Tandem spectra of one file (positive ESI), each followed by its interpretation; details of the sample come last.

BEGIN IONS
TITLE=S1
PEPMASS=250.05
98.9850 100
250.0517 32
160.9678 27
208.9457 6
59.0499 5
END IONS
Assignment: Reads as inorganic or metal-containing ion. Estimated probability 0.80. Retention time: 35.1 min.

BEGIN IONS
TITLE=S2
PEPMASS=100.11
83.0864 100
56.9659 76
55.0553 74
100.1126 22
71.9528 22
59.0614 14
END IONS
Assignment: Formula: undetermined. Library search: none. Retention time: 35.2 min.

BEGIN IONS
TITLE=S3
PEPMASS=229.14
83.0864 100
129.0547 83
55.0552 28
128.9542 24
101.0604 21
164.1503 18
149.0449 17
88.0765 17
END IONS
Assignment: Formula: undetermined. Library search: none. Retention time: 35.1 min.

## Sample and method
Mass spectrometer: Q Exactive
Preparation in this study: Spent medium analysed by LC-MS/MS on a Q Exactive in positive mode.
Sample metadata: run type: medium control; material: spent medium; method: Q Exactive, positive mode, LC-MS/MS; treatment: no bacteria (control)
Study: Avena isolates exudates uptake
Repository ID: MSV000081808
